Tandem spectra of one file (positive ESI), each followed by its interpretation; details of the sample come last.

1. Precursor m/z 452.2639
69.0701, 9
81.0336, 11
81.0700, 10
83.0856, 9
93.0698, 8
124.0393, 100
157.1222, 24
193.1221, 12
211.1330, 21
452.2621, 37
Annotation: Candidate ion formulas, none certain: C24H38NO7+, score 0.87. If C24H38NO7+: fragments: 211.1330 C12H19O3+, 193.1221 C12H17O2+, 157.1222 C9H17O2+, 81.0700 C6H9+, 81.0336 C5H5O+, 69.0701 C5H9+. Elutes at 4.1 min.

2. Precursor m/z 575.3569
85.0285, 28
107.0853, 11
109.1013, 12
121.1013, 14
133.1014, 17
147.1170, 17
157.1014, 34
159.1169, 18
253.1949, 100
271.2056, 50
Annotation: Fragment formulas: 271.2056 C19H27O+, 253.1949 C19H25+, 157.1014 C12H13+, 85.0285 C4H5O2+. [M+H]+ of C33H50O8; a weak lead is C=C1CCC2(OC1)OC1CC3C4CC=C5CC(OC6OC(CO)C(O)C(O)C6O)CCC5(C)C4CCC3(C)C1C2C or something close to it. Elutes at 4.1 min.
Ranked candidates for C33H50O8 [M+H]+: C=C1CCC2(OC1)OC1CC3C4CC=C5CC(OC6OC(CO)C(O)C(O)C6O)CCC5(C)C4CCC3(C)C1C2C 19% | other 81%

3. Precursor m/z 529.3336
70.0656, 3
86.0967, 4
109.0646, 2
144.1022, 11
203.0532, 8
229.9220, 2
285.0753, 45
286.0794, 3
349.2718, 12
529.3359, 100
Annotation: Precursor loses C6H12O6 to 349.2718. Small ions: 144.1022 C7H14NO2+, 109.0646 C7H9O+, 86.0967 C5H12N+, 70.0656 C4H8N+. Elutes at 4.1 min.

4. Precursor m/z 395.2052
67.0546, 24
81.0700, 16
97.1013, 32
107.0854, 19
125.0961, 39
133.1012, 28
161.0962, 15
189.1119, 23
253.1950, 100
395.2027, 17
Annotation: Best ion formula, uncertain: C21H31O7+. A better scan would help confirm this. Elutes at 4.1 min.

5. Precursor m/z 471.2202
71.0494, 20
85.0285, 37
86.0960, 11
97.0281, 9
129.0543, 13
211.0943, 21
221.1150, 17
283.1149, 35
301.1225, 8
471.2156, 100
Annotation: Small ions: 129.0543 C6H9O3+, 97.0281 C5H5O2+, 86.0960 C5H12N+, 85.0285 C4H5O2+, 71.0494 C4H7O+. Often a marker: 86.0960 (leucine or isoleucine immonium); isomers are possible. Candidate ion formulas, none certain: C22H32N4NaO6+, score 0.09. Elutes at 4.1 min.

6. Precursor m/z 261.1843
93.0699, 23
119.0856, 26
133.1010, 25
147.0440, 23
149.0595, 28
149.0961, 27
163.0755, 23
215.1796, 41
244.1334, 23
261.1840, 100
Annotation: Precursor loses CH2O2 to 215.1796. Small ions: 149.0961 C10H13O+, 133.1010 C10H13+, 119.0856 C9H11+, 93.0699 C7H9+. Elutes at 4.1 min.

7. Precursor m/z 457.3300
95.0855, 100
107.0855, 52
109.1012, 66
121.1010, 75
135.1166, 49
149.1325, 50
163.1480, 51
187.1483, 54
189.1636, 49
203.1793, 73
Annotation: Small ions: 163.1480 C12H19+, 121.1010 C9H13+, 109.1012 C8H13+, 107.0855 C8H11+, 95.0855 C7H11+. Elutes at 4.1 min.

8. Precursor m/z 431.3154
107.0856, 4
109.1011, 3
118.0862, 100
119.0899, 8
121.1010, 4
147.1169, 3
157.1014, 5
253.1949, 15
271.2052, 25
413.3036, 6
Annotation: Best ion formula, uncertain: C27H43O4+. A better scan would help confirm this. Some main peaks are unassigned, so the spectrum may be mixed. Elutes at 4.1 min.

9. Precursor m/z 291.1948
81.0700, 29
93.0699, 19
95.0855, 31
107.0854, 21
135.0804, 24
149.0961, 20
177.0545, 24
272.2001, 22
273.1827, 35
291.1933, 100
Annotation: Small ions: 149.0961 C10H13O+, 135.0804 C9H11O+, 107.0854 C8H11+, 95.0855 C7H11+, 81.0700 C6H9+. Elutes at 4.1 min.

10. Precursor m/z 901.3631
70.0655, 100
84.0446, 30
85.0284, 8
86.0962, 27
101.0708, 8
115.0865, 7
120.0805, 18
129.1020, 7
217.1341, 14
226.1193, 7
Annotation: Small ions: 120.0805 C8H10N+, 101.0708 C4H9N2O+, 86.0962 C5H12N+, 84.0446 C4H6NO+, 70.0655 C4H8N+. Often a marker: 120.0805 (phenylalanine immonium), 86.0962 (leucine or isoleucine immonium), 84.0446 (glutamate or glutamine fragment); isomers are possible. Elutes at 4.2 min.

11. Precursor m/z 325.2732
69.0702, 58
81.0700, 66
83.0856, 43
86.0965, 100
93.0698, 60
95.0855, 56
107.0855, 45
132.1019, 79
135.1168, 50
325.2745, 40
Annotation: Small ions: 95.0855 C7H11+, 93.0698 C7H9+, 86.0965 C5H12N+, 81.0700 C6H9+, 69.0702 C5H9+. Often a marker: 86.0965 (leucine or isoleucine immonium); isomers are possible. Elutes at 4.2 min.

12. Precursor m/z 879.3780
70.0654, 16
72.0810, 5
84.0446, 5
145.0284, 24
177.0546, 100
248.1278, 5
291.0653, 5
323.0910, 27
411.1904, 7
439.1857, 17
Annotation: Small ions: 84.0446 C4H6NO+, 72.0810 C4H10N+, 70.0654 C4H8N+. Often a marker: 70.0654 (proline immonium); isomers are possible. Elutes at 4.2 min.

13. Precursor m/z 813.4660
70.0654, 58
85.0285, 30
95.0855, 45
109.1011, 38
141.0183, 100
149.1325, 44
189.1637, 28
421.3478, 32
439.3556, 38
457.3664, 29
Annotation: Small ions: 149.1325 C11H17+, 141.0183 C6H5O4+, 109.1011 C8H13+, 95.0855 C7H11+, 70.0654 C4H8N+. Often a marker: 70.0654 (proline immonium); isomers are possible. Elutes at 4.2 min.

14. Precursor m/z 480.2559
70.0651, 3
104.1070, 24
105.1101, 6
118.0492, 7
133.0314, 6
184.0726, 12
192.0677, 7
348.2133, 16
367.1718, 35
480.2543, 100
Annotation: Precursor loses C5H8O4 to 348.2133. Small ions: 118.0492 C4H8NO3+, 104.1070 C5H14NO+, 70.0651 C4H8N+. Often a marker: 104.1070 (choline); isomers are possible. Elutes at 4.2 min.

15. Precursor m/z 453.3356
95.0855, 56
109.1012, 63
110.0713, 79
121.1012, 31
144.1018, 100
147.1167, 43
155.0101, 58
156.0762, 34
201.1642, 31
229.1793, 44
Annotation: Small ions: 147.1167 C11H15+, 144.1018 C7H14NO2+, 110.0713 C5H8N3+, 109.1012 C8H13+, 95.0855 C7H11+. Often a marker: 110.0713 (histidine immonium); isomers are possible. Elutes at 4.2 min.

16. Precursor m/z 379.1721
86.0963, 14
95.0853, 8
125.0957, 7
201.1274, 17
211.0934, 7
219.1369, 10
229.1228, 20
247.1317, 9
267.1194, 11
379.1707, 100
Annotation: Small ions: 125.0957 C8H13O+, 95.0853 C7H11+, 86.0963 C5H12N+. Often a marker: 86.0963 (leucine or isoleucine immonium); isomers are possible. Elutes at 4.2 min.

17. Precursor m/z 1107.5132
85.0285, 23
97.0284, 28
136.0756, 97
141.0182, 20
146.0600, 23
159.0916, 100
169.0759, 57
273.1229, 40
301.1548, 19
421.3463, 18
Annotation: Fragments: 273.1229 C15H17N2O3+, 169.0759 C11H9N2+, 159.0916 C10H11N2+, 136.0756 C8H10NO+. Best ion formula, uncertain: C56H71N10O14+. Elutes at 4.2 min.

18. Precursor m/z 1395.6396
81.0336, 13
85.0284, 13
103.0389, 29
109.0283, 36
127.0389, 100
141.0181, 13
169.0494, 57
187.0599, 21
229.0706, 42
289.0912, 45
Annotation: Small ions: 169.0494 C8H9O4+, 127.0389 C6H7O3+, 109.0283 C6H5O2+, 103.0389 C4H7O3+, 85.0284 C4H5O2+. Elutes at 4.2 min.

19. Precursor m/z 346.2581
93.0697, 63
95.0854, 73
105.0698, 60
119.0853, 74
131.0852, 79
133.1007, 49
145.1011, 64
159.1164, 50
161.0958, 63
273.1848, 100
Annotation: Main product ions: 145.1011 C11H13+, 131.0852 C10H11+, 119.0853 C9H11+, 95.0854 C7H11+. Best ion formula, uncertain: C18H36NO5+. Elutes at 4.2 min.

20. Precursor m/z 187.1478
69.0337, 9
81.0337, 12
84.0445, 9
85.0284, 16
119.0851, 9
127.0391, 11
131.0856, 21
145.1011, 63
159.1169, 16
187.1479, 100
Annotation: Precursor loses C2H4 to 159.1169, C3H6 to 145.1011, C4H8 to 131.0856, C5H8 to 119.0851. Small ions: 159.1169 C12H15+, 145.1011 C11H13+, 131.0856 C10H11+, 119.0851 C9H11+. Elutes at 4.3 min.

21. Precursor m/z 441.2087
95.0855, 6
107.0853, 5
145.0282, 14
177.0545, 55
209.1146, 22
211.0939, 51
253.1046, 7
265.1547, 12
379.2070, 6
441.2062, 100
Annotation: Small ions: 107.0853 C8H11+, 95.0855 C7H11+. Elutes at 4.3 min.

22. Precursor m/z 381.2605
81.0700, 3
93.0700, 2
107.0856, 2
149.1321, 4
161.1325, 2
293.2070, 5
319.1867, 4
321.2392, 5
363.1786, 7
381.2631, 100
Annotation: Precursor loses C2H4O2 to 321.2392. Small ions: 161.1325 C12H17+, 149.1321 C11H17+, 107.0856 C8H11+, 93.0700 C7H9+, 81.0700 C6H9+. Elutes at 4.3 min.

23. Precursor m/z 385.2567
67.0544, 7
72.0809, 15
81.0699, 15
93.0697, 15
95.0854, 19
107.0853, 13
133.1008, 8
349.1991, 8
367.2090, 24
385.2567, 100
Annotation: Best ion formula, uncertain: C21H37O6+. A better scan would help confirm this. Elutes at 4.3 min.

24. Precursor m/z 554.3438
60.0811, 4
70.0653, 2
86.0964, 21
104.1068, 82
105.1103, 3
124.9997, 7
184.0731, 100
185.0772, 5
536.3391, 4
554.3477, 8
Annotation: Peaks explained: 184.0731 C5H15NO4P+, 124.9997 C2H6O4P+, 104.1068 C5H14NO+, 86.0964 C5H12N+. Tentatively the lipid PC 18:0;O (C26H52NO9P, [M+H]+). Elutes at 4.3 min.

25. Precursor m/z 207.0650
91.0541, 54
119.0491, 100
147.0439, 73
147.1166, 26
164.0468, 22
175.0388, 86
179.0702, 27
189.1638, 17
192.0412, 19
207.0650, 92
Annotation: Precursor loses CO to 179.0702, CH4O to 175.0388, C2H4O2 to 147.0439. Fragments: 175.0388 C10H7O3+, 119.0491 C8H7O+. [M+H-H2O]+ of C11H12O5, probably Sinapic acid, COc1cc(C=CC(=O)O)cc(OC)c1O. Class: Cinnamic acids and derivatives. Elutes at 4.3 min.
Ranked candidates for C11H12O5 [M+H-H2O]+: Sinapic acid, COc1cc(C=CC(=O)O)cc(OC)c1O 81% | other 19%

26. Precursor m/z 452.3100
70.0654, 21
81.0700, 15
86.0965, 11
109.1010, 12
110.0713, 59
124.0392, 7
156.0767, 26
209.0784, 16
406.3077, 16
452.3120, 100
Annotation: Likely formula C24H41N3O5 ([M+H]+, ion C24H42N3O5+). A better scan would help confirm this. Elutes at 4.3 min.
Ranked candidates for C24H41N3O5 [M+H]+: O=C(O)CCCCCCCCCCCCCCCCC(=O)NC(Cc1cnc[nH]1)C(=O)O (in silico) 15% | other 85%

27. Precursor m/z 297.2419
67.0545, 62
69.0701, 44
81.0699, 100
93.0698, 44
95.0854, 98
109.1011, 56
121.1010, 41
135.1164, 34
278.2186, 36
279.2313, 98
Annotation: Precursor loses H2O to 279.2313. Main product ions: 279.2313 C18H31O2+, 95.0854 C7H11+, 81.0699 C6H9+, 67.0545 C5H7+. Tentatively the lipid FA 18:1;O2 (C18H34O4, [M+H-H2O]+). Elutes at 4.4 min.

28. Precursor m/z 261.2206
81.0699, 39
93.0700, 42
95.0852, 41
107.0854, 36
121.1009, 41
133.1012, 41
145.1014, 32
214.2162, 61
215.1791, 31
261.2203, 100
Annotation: Precursor loses C2H6O to 215.1791. Small ions: 133.1012 C10H13+, 121.1009 C9H13+, 95.0852 C7H11+, 93.0700 C7H9+, 81.0699 C6H9+. Elutes at 4.4 min.

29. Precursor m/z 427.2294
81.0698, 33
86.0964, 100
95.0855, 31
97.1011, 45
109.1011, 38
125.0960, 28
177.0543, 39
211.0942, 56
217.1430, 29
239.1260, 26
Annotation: Small ions: 109.1011 C8H13+, 97.1011 C7H13+, 95.0855 C7H11+, 86.0964 C5H12N+, 81.0698 C6H9+. Often a marker: 86.0964 (leucine or isoleucine immonium); isomers are possible. Elutes at 4.4 min.

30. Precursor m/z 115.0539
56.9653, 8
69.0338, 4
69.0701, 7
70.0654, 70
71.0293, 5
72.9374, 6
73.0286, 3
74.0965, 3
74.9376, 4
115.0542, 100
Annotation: No confident match or formula. Elutes at 4.4 min.

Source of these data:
Source given for the study: C57BL/6N
Acquired on: Q Exactive
Sample metadata: time: surgery; method: C18 reverse phase, positive mode, Q Exactive; latitude and longitude as deposited: 42.06 N, 87.67 W; material: control food; extract: methanol-water (1:1)
Dataset: ONR Primary - Stool
Accession: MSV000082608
